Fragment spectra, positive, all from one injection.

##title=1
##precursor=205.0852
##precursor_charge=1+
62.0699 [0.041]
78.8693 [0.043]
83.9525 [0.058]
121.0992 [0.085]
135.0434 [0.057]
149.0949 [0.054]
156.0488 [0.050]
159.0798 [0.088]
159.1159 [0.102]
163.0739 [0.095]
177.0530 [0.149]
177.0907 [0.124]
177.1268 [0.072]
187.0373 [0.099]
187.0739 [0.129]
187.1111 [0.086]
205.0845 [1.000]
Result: Composition C12H13O3+; not identified further. A better scan would help confirm this. (p = 0.98). RT 0.5 min.
Annotated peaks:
205.0845 precursor
187.0739 C12H11O2+ (loss of H2O)
177.0907 C11H13O2+ (loss of CO)
177.0530 C10H9O3+ (loss of C2H4)
163.0739 C10H11O2+ (loss of C2H2O)
159.0798 C11H11O+ (loss of CH2O2)
149.0949 C10H13O+ (loss of C2O2)
135.0434 C8H7O2+ (loss of C4H6O)

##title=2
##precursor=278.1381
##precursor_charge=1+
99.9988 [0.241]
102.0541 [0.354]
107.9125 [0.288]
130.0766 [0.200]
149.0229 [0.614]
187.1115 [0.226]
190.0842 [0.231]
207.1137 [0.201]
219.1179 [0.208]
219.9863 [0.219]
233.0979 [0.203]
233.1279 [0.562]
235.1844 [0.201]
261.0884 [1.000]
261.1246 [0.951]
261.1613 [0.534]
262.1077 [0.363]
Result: Best ion formula, uncertain: C15H20NO4+. A better scan would help confirm this. Some main peaks are unassigned, so the spectrum may be mixed. RT 1.0 min.

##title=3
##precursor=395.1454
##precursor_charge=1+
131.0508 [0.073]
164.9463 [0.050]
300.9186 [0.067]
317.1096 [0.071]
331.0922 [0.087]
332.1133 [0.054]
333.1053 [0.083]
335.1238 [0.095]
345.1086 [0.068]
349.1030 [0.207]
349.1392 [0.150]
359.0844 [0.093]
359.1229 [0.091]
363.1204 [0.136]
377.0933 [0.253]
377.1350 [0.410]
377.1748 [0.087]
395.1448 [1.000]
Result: Likely metal adduct ion. (p = 0.67). RT 0.9 min.

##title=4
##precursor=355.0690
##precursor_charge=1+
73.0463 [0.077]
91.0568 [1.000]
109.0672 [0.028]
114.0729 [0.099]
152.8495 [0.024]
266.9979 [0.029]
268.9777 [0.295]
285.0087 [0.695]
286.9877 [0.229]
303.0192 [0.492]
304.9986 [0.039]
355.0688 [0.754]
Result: Likely siloxane background ion. A better scan would help confirm this. (p = 0.93). RT 0.3 min.

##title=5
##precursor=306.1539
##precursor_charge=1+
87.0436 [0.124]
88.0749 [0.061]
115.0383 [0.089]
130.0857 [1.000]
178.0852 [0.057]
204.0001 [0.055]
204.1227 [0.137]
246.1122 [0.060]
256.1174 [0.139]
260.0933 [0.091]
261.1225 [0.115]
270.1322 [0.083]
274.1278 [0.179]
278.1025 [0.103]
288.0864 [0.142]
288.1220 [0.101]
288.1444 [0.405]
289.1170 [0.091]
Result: Best ion formula, uncertain: C13H24NO7+. Another ion of the same compound would help confirm this. (p = 0.89). RT 1.0 min.
Annotated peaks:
274.1278 C12H20NO6+ (loss of CH4O)
270.1322 C13H20NO5+ (loss of 2 H2O)
256.1174 C12H18NO5+ (loss of CH6O2)
204.1227 C9H18NO4+
178.0852 C10H12NO2+
130.0857 C6H12NO2+
115.0383 C5H7O3+
88.0749 C4H10NO+
87.0436 C4H7O2+

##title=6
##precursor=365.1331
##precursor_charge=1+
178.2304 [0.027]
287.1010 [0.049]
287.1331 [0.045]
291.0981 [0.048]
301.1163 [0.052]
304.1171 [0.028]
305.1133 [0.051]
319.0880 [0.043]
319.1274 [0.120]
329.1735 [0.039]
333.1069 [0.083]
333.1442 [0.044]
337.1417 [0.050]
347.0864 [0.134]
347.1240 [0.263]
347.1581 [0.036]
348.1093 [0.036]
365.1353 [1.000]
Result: Likely metal adduct ion. (p = 0.54). RT 0.9 min.

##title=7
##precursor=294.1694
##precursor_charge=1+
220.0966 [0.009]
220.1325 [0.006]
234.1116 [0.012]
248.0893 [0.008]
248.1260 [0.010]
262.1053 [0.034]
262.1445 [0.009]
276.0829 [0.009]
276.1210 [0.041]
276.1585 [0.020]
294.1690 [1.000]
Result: Best ion formula, uncertain: C16H24NO4+. RT 0.7 min.

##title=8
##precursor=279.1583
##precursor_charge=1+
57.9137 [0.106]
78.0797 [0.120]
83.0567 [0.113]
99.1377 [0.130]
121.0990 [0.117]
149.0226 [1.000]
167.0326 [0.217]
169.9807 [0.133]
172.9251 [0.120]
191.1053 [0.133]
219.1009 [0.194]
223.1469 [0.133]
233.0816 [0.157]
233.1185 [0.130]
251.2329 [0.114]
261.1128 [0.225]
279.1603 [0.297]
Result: C16H23O4+; most likely C16H22O4 as [M+H]+. No structure assigned. RT 0.5 min.

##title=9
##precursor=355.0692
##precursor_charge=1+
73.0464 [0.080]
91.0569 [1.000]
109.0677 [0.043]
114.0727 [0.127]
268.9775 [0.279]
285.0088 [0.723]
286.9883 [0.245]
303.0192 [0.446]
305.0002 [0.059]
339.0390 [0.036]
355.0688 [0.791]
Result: Likely siloxane background ion. A better scan would help confirm this. (p = 0.93). RT 0.1 min.

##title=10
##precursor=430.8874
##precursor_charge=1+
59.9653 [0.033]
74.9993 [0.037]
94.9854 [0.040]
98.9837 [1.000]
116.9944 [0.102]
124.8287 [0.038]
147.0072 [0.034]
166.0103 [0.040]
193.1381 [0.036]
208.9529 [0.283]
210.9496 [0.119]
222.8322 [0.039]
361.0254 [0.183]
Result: Likely inorganic or metal-containing ion. (p = 0.80). RT 0.2 min.

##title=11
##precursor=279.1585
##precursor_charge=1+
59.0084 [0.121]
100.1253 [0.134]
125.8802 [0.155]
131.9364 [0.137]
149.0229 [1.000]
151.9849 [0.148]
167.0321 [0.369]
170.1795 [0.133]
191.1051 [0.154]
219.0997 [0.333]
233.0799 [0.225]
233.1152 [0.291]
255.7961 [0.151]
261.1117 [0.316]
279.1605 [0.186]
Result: C16H23O4+; most likely C16H22O4 as [M+H]+. No structure assigned. RT 0.4 min.

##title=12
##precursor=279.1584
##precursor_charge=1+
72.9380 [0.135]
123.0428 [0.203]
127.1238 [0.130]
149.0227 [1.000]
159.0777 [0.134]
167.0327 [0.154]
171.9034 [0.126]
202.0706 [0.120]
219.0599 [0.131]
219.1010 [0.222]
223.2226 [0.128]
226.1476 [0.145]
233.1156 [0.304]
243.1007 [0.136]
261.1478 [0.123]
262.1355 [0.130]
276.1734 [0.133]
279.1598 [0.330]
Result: C16H23O4+; most likely C16H22O4 as [M+H]+. No structure assigned. (p = 0.87). RT 0.3 min.
Structure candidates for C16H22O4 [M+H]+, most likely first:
Diisobutyl phthalate, CC(C)COC(=O)c1ccccc1C(=O)OCC(C)C: 16%
Octyl hydrogen phthalate, CCCCCCCCOC(=O)c1ccccc1C(=O)O: 7%
4-octoxycarbonylbenzoic acid, CCCCCCCCOC(=O)c1ccc(C(=O)O)cc1: 6%
2-Methyl butyl propyl phthalate, CCCOC(=O)c1ccccc1C(=O)OCC(C)CC: 6%
Dibutyl phthalate, CCCCOC(=O)c1ccccc1C(=O)OCCCC: 3%
other: 62%
Annotated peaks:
279.1598 precursor
261.1478 C16H21O3+ (loss of H2O)
233.1156 C14H17O3+ (loss of C2H6O)
219.1010 C13H15O3+ (loss of C3H8O)
167.0327 C8H7O4+
149.0227 C8H5O3+
123.0428 C7H7O2+

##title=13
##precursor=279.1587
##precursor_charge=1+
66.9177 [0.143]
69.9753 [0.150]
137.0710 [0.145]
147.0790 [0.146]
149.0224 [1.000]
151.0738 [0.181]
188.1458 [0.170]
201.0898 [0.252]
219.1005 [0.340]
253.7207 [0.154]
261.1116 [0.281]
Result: C16H23O4+; most likely C16H22O4 as [M+H]+. No structure assigned. (p = 0.75). RT 0.8 min.
Structure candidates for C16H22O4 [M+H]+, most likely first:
Diisobutyl phthalate, CC(C)COC(=O)c1ccccc1C(=O)OCC(C)C: 16%
Octyl hydrogen phthalate, CCCCCCCCOC(=O)c1ccccc1C(=O)O: 4%
Dibutyl phthalate, CCCCOC(=O)c1ccccc1C(=O)OCCCC: 3%
other: 77%
Annotated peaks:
219.1005 C13H15O3+ (loss of C3H8O)
201.0898 C13H13O2+ (loss of C3H10O2)
151.0738 C9H11O2+
149.0224 C8H5O3+
147.0790 C10H11O+

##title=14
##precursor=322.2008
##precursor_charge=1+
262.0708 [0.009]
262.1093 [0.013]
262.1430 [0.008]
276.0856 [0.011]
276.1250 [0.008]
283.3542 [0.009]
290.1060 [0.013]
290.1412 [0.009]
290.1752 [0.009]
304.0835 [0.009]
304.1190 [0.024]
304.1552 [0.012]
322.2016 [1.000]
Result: Best ion formula, uncertain: C18H28NO4+. A better scan would help confirm this. RT 0.7 min.

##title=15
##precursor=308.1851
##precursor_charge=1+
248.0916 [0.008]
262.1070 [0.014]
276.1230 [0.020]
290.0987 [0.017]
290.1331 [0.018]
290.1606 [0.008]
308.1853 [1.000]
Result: Best ion formula, uncertain: C17H26NO4+. A better scan would help confirm this. RT 0.7 min.

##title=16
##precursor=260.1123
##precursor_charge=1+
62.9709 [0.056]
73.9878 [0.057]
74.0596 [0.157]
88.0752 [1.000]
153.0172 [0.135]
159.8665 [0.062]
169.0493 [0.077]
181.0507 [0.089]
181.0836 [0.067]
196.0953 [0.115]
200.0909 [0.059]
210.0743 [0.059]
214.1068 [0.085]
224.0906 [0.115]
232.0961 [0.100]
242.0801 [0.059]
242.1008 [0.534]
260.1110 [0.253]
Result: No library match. Formula candidates: C11H18NO6+, score 0.95. If right, neutral C11H17NO6, [M+H]+. Assuming C11H18NO6+: main product ions: 242.1008 C11H16NO5+, 224.0906 C11H14NO4+, 214.1068 C10H16NO4+, 210.0743 C10H12NO4+, 200.0909 C9H14NO4+, 196.0953 C10H14NO3+, 169.0493 C8H9O4+, 88.0752 C4H10NO+, 74.0596 C3H8NO+, 73.9878 CNO3+. Mass differences fit H2O to 242.1008, 2 H2O to 224.0906, CH2O2 + H2O to 196.0953. RT 0.9 min.

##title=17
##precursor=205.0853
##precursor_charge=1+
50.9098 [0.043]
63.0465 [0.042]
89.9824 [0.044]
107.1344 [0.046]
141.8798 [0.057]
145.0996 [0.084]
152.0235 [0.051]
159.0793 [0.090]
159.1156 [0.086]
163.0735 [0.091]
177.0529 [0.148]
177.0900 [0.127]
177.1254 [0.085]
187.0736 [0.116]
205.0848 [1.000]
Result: C12H13O3+; most likely C12H12O3 as [M+H]+. No structure assigned. (p = 0.76). RT 0.1 min.
Annotated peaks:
205.0848 precursor
187.0736 C12H11O2+ (loss of H2O)
177.0900 C11H13O2+ (loss of CO)
177.0529 C10H9O3+ (loss of C2H4)
159.0793 C11H11O+ (loss of CH2O2)

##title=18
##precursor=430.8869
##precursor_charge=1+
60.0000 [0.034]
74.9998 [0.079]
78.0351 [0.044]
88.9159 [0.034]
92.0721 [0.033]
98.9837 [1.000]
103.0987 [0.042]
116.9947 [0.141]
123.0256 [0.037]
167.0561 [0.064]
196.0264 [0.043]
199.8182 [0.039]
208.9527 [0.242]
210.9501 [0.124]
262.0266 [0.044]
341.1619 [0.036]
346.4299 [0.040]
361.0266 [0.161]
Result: Likely inorganic or metal-containing ion. (p = 0.80). RT 0.1 min.

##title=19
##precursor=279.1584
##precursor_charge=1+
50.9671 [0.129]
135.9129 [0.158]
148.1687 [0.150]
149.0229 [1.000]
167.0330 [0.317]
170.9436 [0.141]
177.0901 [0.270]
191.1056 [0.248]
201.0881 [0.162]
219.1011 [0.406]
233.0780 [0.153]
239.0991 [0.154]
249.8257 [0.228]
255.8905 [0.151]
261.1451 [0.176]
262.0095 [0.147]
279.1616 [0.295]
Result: C16H23O4+; most likely C16H22O4 as [M+H]+. No structure assigned. (p = 0.82). RT 0.0 min.
Structure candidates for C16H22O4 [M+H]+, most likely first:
MEHP, CCCCC(CC)COC(=O)c1ccccc1C(=O)O: 9%
Diisobutyl phthalate, CC(C)COC(=O)c1ccccc1C(=O)OCC(C)C: 6%
2-Methyl butyl propyl phthalate, CCCOC(=O)c1ccccc1C(=O)OCC(C)CC: 3%
Dibutyl phthalate, CCCCOC(=O)c1ccccc1C(=O)OCCCC: 3%
other: 79%
Annotated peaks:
219.1011 C13H15O3+ (loss of C3H8O)
191.1056 C12H15O2+ (loss of C4H8O2)
177.0901 C11H13O2+
167.0330 C8H7O4+
149.0229 C8H5O3+

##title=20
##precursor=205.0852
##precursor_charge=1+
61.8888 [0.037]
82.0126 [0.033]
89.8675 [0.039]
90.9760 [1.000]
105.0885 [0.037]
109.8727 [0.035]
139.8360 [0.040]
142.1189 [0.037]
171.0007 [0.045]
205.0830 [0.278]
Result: Composition C12H13O3+; not identified further. A better scan would help confirm this. Some main peaks are unassigned, so the spectrum may be mixed. RT 0.6 min.

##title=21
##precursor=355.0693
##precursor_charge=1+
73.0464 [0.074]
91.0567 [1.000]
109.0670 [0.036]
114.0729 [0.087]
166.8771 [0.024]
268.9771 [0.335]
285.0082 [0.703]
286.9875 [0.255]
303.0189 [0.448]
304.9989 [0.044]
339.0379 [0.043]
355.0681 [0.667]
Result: Likely siloxane background ion. A better scan would help confirm this. (p = 0.93). RT 0.4 min.

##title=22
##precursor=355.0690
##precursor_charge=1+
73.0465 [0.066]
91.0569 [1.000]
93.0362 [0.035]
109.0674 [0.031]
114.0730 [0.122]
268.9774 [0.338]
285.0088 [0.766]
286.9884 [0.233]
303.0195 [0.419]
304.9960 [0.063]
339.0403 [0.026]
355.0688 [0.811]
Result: Likely siloxane background ion. A better scan would help confirm this. (p = 0.93). RT 0.0 min.

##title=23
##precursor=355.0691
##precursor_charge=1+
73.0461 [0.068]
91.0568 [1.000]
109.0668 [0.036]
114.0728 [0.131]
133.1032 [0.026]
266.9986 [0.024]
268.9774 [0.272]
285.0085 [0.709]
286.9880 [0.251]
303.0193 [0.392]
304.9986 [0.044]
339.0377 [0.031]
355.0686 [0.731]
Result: Likely siloxane background ion. A better scan would help confirm this. (p = 0.93). RT 0.2 min.

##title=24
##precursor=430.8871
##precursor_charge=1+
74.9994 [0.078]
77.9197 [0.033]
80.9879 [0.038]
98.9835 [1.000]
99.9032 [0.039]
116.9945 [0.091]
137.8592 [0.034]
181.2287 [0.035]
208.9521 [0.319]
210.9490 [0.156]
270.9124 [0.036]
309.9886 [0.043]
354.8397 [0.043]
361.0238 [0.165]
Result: Likely inorganic or metal-containing ion. (p = 0.80). RT 0.4 min.

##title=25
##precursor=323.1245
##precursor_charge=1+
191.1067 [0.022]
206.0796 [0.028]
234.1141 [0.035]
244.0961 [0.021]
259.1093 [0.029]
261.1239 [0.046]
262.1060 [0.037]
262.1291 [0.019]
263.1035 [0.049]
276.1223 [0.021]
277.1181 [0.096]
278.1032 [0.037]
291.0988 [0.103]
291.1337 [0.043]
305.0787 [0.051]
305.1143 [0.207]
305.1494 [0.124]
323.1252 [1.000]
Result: Best ion formula, uncertain: C18H20NaO4+. (p = 0.58). RT 0.9 min.
Annotated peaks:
323.1252 precursor
305.1143 C18H18NaO3+ (loss of H2O)
291.0988 C17H16NaO3+ (loss of CH4O)
277.1181 C17H18NaO2+ (loss of CH2O2)
263.1035 C16H16NaO2+ (loss of C2H4O2)
261.1239 C17H18NaO+ (loss of CH2O3)
191.1067 C12H15O2+

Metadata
Source given for the study: environmental samples
Instrument: Q Exactive
Study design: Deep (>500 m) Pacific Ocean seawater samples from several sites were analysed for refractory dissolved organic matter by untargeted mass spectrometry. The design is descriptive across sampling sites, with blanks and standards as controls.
Sample: setting: Station M, Pacific, deep water (>500 m); material: deep seawater dissolved organic matter
Project: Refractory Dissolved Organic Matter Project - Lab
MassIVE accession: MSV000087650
